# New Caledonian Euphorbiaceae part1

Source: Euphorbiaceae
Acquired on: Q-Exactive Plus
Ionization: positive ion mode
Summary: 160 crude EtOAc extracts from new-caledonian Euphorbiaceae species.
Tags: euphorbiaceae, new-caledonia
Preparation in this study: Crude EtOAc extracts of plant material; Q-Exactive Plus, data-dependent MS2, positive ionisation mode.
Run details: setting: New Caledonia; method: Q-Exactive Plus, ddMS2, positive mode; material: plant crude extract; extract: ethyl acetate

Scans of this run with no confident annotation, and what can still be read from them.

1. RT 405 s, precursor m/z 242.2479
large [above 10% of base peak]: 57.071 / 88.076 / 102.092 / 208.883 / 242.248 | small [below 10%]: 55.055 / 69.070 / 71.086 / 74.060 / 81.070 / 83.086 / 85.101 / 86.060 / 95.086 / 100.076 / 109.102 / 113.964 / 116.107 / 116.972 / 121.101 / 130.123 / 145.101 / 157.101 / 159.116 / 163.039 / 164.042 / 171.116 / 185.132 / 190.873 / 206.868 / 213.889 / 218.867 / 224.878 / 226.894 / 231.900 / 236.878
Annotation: Small ions: 130.123 C7H16NO+, 116.107 C6H14NO+, 102.092 C5H12NO+, 88.076 C4H10NO+, 86.060 C4H8NO+, 83.086 C6H11+, 74.060 C3H8NO+, 71.086 C5H11+, 69.070 C5H9+. Formula: undetermined. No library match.

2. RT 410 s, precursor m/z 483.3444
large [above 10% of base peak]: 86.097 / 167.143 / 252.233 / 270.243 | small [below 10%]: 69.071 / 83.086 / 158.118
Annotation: Small ions: 167.143 C11H19O+, 158.118 C8H16NO2+, 86.097 C5H12N+. Commonly read as 86.097 (leucine or isoleucine immonium), though other structures fit. Formula: undetermined. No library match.

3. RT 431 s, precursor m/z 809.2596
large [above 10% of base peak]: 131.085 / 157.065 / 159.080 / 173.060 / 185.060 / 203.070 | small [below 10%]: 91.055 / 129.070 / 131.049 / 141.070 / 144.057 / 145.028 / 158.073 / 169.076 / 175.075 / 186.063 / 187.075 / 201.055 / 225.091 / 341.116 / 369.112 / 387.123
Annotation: Small ions: 141.070 C11H9+, 131.085 C10H11+, 129.070 C10H9+. Formula: undetermined. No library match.

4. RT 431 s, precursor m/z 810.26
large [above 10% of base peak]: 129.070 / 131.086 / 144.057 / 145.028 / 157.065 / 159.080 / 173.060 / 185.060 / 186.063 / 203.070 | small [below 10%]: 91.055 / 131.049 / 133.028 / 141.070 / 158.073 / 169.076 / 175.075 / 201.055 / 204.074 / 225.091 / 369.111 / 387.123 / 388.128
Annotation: Small ions: 141.070 C11H9+, 131.086 C10H11+, 129.070 C10H9+. Formula: undetermined. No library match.

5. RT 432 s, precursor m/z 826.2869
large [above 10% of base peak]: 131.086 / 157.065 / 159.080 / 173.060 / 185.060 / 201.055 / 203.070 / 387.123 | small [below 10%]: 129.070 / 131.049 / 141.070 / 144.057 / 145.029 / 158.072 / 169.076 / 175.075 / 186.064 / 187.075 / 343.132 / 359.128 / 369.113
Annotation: Small ions: 141.070 C11H9+, 131.086 C10H11+, 129.070 C10H9+. Formula: undetermined. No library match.

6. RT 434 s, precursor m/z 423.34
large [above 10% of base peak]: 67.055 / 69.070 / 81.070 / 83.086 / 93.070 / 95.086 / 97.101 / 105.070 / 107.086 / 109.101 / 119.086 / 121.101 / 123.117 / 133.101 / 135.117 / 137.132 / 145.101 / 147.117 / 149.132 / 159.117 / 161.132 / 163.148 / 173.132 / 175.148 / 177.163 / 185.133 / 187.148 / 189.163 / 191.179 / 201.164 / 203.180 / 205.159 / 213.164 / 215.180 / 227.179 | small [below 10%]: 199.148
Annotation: Small ions: 173.132 C13H17+, 163.148 C12H19+, 161.132 C12H17+, 159.117 C12H15+, 149.132 C11H17+, 147.117 C11H15+, 145.101 C11H13+, 137.132 C10H17+, 135.117 C10H15+, 133.101 C10H13+, 123.117 C9H15+, 121.101 C9H13+, 119.086 C9H11+, 109.101 C8H13+, 107.086 C8H11+, 105.070 C8H9+, 97.101 C7H13+, 95.086 C7H11+, 93.070 C7H9+, 83.086 C6H11+, 81.070 C6H9+, 69.070 C5H9+, 67.055 C5H7+. Formula: undetermined. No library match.

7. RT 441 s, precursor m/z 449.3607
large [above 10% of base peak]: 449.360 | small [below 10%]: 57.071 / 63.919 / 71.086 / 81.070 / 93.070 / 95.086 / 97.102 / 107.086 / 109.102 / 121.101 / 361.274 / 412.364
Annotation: Small ions: 121.101 C9H13+, 109.102 C8H13+, 107.086 C8H11+, 97.102 C7H13+, 95.086 C7H11+, 93.070 C7H9+, 81.070 C6H9+, 71.086 C5H11+, 57.071 C4H9+. Formula: undetermined. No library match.

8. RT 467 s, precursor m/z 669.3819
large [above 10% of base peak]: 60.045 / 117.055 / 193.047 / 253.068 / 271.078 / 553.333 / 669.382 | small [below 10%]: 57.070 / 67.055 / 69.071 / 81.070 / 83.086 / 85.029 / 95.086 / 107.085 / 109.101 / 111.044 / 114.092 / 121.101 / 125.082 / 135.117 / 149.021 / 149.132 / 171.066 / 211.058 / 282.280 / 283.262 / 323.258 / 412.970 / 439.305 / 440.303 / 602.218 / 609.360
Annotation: Small ions: 117.055 C5H9O3+, 111.044 C6H7O2+, 95.086 C7H11+, 85.029 C4H5O2+, 60.045 C2H6NO+. Formula: undetermined. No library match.
